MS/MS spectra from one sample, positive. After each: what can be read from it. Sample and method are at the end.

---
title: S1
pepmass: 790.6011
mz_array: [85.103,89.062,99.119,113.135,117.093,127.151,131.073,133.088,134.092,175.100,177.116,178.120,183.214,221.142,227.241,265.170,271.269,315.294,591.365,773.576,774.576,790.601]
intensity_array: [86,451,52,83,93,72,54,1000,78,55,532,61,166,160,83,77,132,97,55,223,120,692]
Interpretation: Precursor loses NH3 to 773.576. By mass alone: 113.135 C8H17+, 85.103 C6H13+. Formula: undetermined. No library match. Eluted at 444 s.

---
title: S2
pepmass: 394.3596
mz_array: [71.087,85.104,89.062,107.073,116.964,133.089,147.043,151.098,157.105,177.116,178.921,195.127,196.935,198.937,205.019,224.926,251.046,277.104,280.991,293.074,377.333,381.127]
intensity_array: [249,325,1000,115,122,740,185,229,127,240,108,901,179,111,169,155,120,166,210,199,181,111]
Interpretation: Precursor loses NH3 to 377.333. By mass alone: 89.062 C4H9O2+, 71.087 C5H11+. Formula: undetermined. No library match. Eluted at 447 s.

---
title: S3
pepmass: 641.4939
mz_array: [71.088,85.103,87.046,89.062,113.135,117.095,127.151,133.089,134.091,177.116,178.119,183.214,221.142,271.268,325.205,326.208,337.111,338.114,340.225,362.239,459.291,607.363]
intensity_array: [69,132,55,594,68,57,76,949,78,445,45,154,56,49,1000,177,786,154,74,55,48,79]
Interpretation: By mass alone: 89.062 C4H9O2+, 87.046 C4H7O2+, 85.103 C6H13+, 71.088 C5H11+. Formula: undetermined. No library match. Eluted at 448 s.

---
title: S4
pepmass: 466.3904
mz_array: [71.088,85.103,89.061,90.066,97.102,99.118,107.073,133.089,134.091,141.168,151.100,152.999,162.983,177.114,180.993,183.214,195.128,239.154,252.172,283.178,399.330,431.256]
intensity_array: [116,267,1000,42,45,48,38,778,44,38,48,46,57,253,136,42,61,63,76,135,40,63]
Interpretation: By mass alone: 89.061 C4H9O2+, 85.103 C6H13+. Formula: undetermined. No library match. Eluted at 453 s.

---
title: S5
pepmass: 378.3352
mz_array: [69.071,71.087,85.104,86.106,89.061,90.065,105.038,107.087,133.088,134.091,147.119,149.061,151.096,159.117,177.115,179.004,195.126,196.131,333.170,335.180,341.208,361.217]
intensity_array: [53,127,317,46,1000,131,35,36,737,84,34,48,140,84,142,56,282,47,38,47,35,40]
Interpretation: By mass alone: 89.061 C4H9O2+, 71.087 C5H11+, 69.071 C5H9+. Formula: undetermined. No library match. Eluted at 453 s.

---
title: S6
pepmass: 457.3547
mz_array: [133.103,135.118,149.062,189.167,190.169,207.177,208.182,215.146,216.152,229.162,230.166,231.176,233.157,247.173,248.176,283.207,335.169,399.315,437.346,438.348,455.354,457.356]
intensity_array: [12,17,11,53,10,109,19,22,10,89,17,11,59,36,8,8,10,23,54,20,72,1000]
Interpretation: Tentative composition C24H50NaO6+. This ion alone may not settle the call. Eluted at 458 s.

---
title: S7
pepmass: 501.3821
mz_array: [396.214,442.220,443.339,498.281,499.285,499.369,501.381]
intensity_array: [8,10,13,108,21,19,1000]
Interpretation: Tentative composition C26H54NaO7+. This ion alone may not settle the call. Eluted at 463 s.

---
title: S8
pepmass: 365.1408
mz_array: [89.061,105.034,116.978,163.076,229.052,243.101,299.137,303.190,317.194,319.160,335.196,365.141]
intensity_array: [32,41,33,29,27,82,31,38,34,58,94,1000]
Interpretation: Tentative composition C20H22NaO5+. This scan alone may not settle the call. Eluted at 464 s.

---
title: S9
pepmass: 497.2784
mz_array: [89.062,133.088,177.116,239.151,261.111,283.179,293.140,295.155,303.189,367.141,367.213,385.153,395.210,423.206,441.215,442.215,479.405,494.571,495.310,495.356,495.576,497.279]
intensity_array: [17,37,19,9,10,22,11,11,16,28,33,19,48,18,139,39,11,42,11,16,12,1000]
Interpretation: Tentative composition C24H42NaO9+. This scan alone may not settle the call. (p = 0.70). Eluted at 464 s.
Peaks:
497.279 C24H42NaO9+ (precursor)
441.215 C20H34NaO9+ loss of C4H8
395.210 C21H31O7+
367.141 C16H24NaO8+
283.179 C12H27O7+
239.151 C10H23O6+
89.062 C4H9O2+

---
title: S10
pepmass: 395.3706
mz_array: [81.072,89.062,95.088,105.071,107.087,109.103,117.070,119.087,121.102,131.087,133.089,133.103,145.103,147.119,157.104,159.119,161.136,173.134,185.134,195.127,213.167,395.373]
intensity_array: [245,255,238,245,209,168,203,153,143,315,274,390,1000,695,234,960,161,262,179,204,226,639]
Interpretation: Likely formula C29H50O2 ([M+H-2H2O]+, ion C29H47+). Likely class: Steroids and steroid derivatives. (p = 0.89). Eluted at 467 s.
Peaks:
213.167 C16H21+
185.134 C14H17+
173.134 C13H17+
145.103 C11H13+
133.103 C10H13+
131.087 C10H11+
121.102 C9H13+
119.087 C9H11+
117.070 C9H9+
109.103 C8H13+
107.087 C8H11+
105.071 C8H9+
95.088 C7H11+

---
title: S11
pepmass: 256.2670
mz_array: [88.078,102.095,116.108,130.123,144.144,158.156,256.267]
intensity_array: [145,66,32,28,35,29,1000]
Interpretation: Tentative composition C16H34NO+. This scan alone may not settle the call. (p = 0.72). Eluted at 469 s.
Ranked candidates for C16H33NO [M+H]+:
22% Palmitamide, CCCCCCCCCCCCCCCC(N)=O
78% something else
Peaks:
256.267 C16H34NO+ (precursor)
158.156 C9H20NO+ loss of C7H14
130.123 C7H16NO+
116.108 C6H14NO+
88.078 C4H10NO+

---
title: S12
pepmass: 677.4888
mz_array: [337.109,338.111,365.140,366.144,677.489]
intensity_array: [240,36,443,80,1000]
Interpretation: Tentative composition C34H70NaO11+. This ion alone may not settle the call. Eluted at 469 s.

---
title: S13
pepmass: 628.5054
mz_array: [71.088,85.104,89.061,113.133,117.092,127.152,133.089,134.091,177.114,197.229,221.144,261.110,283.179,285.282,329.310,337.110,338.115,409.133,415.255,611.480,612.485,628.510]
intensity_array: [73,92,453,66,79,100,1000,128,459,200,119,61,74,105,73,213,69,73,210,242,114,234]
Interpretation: Tentative composition C32H70NO10+. This scan alone may not settle the call. (p = 0.68). Eluted at 471 s.
Peaks:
611.480 C32H67O10+ loss of NH3
415.255 C18H39O10+
285.282 C18H37O2+
117.092 C6H13O2+
113.133 C8H17+
89.061 C4H9O2+
71.088 C5H11+

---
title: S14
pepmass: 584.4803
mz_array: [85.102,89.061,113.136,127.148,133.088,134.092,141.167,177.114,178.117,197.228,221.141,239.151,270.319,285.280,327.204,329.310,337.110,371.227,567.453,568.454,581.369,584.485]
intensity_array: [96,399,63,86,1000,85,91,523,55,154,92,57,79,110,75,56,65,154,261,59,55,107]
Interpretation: Tentative composition C30H66NO9+. This scan alone may not settle the call. (p = 0.69). Eluted at 471 s.
Peaks:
567.453 C30H63O9+ loss of NH3
371.227 C16H35O9+
327.204 C14H31O8+
285.280 C18H37O2+
270.319 C18H40N+
239.151 C10H23O6+
197.228 C14H29+
127.148 C9H19+
89.061 C4H9O2+
85.102 C6H13+

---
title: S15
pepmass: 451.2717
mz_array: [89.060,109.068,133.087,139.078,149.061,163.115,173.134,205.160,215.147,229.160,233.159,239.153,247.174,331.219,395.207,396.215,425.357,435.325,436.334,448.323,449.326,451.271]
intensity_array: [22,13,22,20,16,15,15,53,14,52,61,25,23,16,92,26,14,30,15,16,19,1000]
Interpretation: Tentative composition C23H40NaO7+. This ion alone may not settle the call. Eluted at 472 s.

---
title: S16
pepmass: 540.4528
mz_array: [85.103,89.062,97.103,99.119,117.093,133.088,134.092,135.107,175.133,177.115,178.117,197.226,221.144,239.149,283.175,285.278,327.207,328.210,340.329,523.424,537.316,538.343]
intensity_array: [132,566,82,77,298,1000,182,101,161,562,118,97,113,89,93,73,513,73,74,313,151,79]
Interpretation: Tentative composition C28H62NO8+. This scan alone may not settle the call. (p = 0.68). Eluted at 474 s.
Peaks:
523.424 C28H59O8+ loss of NH3
285.278 C18H37O2+
283.175 C12H27O7+
239.149 C10H23O6+
197.226 C14H29+
175.133 C9H19O3+
97.103 C7H13+
85.103 C6H13+

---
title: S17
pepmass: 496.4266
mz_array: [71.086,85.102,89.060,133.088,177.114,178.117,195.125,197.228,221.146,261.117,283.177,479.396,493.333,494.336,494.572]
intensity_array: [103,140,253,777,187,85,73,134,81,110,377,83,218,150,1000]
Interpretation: Likely formula C26H54O7 ([M+NH4]+, ion C26H58NO7+). This scan alone may not settle the call. (p = 0.84). Eluted at 474 s.
Ranked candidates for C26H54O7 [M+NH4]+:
28% 3,6,9,12,15,18-Hexaoxadotriacontan-1-ol, CCCCCCCCCCCCCCOCCOCCOCCOCCOCCOCCO
5% CCCCCCCCCCCCC(C)OCCOCCOCCOCCOCCOCCO (in silico)
67% something else
Peaks:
479.396 C26H55O7+ loss of NH3
283.177 C12H27O7+
197.228 C14H29+
85.102 C6H13+
71.086 C5H11+

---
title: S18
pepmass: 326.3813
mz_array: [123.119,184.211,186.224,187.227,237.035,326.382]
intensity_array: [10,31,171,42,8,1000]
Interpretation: Tentatively Didecyl-dimethylammonium, CCCCCCCCCC[N+](C)(C)CCCCCCCCCC or a related isomer (C22H48N, [M]+). Likely class: Organonitrogen compounds. This scan alone may not settle the call. (p = 0.67). Eluted at 476 s.
Ranked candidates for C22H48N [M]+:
67% Didecyl-dimethylammonium, CCCCCCCCCC[N+](C)(C)CCCCCCCCCC
33% something else
Peaks:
326.382 C22H48N+ (precursor)
186.224 C12H28N+

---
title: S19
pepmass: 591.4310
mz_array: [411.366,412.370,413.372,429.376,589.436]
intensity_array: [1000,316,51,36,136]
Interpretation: Likely formula C35H58O7 ([M+H]+, ion C35H59O7+). This scan alone may not settle the call. (p = 0.85). Eluted at 482 s.
Ranked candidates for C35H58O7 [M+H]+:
38% CCC(CCC(C)C1CCC2C3C(=O)C=C4CC(OC5OC(CO)C(O)C(O)C5O)CCC4(C)C3CCC12C)C(C)C
62% something else
Peaks:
411.366 C29H47O+

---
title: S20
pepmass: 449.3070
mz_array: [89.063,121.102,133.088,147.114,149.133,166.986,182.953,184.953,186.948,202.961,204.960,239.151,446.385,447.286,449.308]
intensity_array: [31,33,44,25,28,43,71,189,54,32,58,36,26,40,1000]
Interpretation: Tentative composition C28H42NaO3+. This ion alone may not settle the call. Eluted at 483 s.

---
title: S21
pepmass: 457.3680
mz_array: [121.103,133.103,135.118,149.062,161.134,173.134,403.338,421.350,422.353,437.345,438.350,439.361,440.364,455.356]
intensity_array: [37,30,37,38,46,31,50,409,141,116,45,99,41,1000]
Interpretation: Precursor loses 2 H2O to 421.350. Candidate ion formulas, none certain: C30H49O3+ 0.87. Under C30H49O3+: main product ions: 439.361 C30H47O2+, 421.350 C30H45O+, 403.338 C30H43+, 161.134 C12H17+. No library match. Eluted at 485 s.

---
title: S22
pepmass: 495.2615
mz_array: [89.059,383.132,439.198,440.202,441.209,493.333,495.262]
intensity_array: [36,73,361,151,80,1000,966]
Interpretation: Tentative composition C30H40O4P+. This scan alone may not settle the call. Eluted at 485 s.

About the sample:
Organism: Homo sapiens
Instrument: maXis
Preparation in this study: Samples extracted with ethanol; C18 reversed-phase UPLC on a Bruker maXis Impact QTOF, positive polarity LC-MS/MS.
Method: C18 RP-UPLC maXis Impact positive mode
Material: oral cavity swab
Clinical group: healthy late preterm infant
